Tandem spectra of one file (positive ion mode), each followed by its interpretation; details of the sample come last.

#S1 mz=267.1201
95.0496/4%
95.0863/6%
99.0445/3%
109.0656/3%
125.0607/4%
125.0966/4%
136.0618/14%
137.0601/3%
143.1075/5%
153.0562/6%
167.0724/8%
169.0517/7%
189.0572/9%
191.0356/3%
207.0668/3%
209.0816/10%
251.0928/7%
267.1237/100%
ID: Small ions: 143.1075 C8H15O2+, 125.0607 C7H9O2+, 95.0863 C7H11+. RT = 0.8 min

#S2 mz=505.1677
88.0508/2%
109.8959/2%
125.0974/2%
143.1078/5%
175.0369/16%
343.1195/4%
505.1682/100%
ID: Likely formula C23H30O11 ([M+Na]+, ion C23H30NaO11+). A better scan would help confirm this. RT = 0.8 min

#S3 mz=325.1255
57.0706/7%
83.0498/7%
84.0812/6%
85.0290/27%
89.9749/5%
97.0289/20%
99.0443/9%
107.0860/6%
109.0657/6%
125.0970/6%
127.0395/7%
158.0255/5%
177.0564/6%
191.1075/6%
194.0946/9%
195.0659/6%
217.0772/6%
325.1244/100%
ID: Small ions: 85.0290 C4H5O2+, 83.0498 C5H7O+, 57.0706 C4H9+. RT = 0.8 min

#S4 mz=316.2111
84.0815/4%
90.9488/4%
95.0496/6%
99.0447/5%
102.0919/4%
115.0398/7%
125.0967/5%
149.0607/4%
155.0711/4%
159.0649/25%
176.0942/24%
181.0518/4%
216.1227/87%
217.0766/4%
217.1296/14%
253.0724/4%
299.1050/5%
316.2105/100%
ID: Fragment formulas: 216.1227 C10H18NO4+, 159.0649 C7H11O4+, 115.0398 C5H7O3+, 95.0496 C6H7O+. [M+H]+ of C16H29NO5; best candidate, uncertain: COC(=O)CCC(=O)OCCN1C(C)(C)CC(O)CC1(C)C. RT = 0.8 min.
Candidates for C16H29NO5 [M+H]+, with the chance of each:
  COC(=O)CCC(=O)OCCN1C(C)(C)CC(O)CC1(C)C 0.61
  C=C(CC(=O)OC)OOCCN1C(C)(C)CC(O)CC1(C)C 0.06
  COC(=O)CCC(=O)OCCN1C(C)(C)CCC(O)C1(C)C 0.03
  none of these 0.30

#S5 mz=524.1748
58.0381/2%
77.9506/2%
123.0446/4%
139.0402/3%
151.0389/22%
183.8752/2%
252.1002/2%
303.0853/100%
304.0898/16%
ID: Likely formula C24H26O12 ([M+NH4]+, ion C24H30NO12+). A better scan would help confirm this. RT = 0.9 min

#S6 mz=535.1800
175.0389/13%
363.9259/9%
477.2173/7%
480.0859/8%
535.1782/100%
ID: Tentative composition C24H32NaO12+. A better scan would help confirm this. RT = 0.9 min

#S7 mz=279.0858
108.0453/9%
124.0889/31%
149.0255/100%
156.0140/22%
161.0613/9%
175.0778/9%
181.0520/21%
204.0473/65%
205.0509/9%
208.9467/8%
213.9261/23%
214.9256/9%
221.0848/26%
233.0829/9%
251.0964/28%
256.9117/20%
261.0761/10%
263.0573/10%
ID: Precursor loses H2O to 261.0761. Small ions: 108.0453 C6H6NO+. RT = 0.9 min

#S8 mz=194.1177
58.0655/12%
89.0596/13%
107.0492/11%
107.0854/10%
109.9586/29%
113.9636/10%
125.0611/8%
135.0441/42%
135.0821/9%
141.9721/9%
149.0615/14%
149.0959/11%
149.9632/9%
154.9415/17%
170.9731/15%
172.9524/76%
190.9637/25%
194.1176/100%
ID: Precursor loses CH3NO to 149.0959, C3H9N to 135.0441. Assigned ions: 135.0441 C8H7O2+, 107.0492 C7H7O+, 58.0655 C3H8N+. Likely formula C11H15NO2 ([M+H]+, ion C11H16NO2+). RT = 0.9 min

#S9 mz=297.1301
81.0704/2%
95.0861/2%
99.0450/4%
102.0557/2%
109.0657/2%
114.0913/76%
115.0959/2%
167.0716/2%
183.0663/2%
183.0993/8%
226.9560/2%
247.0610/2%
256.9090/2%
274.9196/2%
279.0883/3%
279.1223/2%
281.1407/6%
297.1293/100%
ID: Likely formula C11H16N6O4 ([M+H]+, ion C11H17N6O4+). A better scan would help confirm this. RT = 0.9 min.
Candidates, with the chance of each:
  CNOCC1OC(n2cnc3c(N)ncnc32)C(O)C1O as [M+H]+ 0.07
  decoyinine, C=C1OC(CO)(n2cnc3c(N)ncnc32)C(O)C1O as [M+NH4]+ 0.04
  none of these 0.89

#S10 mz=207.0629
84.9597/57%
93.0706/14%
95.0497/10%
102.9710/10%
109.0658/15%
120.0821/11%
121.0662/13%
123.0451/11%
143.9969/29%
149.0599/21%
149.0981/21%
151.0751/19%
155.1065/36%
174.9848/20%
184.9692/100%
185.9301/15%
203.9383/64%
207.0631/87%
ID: Small ions: 123.0451 C7H7O2+, 109.0658 C7H9O+, 93.0706 C7H9+. RT = 1.0 min

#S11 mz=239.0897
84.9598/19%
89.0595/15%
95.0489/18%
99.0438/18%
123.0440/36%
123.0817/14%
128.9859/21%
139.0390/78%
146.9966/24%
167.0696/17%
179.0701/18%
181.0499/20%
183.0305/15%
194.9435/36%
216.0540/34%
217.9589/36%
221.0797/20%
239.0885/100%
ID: Precursor loses H2O to 221.0797, C2H4O2 to 179.0701. Tentative composition C10H16NaO5+. RT = 1.0 min

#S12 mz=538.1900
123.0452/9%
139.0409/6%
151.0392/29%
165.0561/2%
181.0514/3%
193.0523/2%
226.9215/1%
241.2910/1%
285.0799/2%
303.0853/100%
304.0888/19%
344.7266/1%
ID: Small ions: 123.0452 C7H7O2+. Candidate ion formulas, none certain: C25H32NO12+ (score 0.30, explains 90%). RT = 1.0 min

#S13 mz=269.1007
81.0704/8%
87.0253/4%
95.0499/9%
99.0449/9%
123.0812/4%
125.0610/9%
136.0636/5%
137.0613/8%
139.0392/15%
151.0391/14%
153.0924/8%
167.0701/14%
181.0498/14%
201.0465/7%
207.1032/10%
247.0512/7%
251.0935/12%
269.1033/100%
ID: Reads as calcium adduct ion (CaC11H21N2OS+). RT = 1.0 min

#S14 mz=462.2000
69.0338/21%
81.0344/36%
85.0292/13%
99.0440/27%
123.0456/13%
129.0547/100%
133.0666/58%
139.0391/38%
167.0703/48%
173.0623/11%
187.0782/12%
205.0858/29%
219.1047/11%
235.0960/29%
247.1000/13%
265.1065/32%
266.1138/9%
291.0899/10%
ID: Likely formula C20H28O11 ([M+NH4]+, ion C20H32NO11+). RT = 1.0 min

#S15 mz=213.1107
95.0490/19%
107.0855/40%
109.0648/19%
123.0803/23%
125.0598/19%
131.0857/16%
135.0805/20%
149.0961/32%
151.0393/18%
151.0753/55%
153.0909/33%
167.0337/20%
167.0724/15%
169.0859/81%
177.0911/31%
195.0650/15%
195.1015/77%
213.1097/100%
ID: Precursor loses H2O to 195.1015, C2H4O2 to 153.0909. Small ions: 107.0855 C8H11+. RT = 1.0 min

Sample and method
Source: Homo sapiens
MS platform: Q Exactive
Preparation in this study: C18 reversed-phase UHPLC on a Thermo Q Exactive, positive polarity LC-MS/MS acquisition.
Method: C18 RP-UHPLC, positive mode, Q Exactive
Material: feces
Study: ONR HumanStudy
Accession: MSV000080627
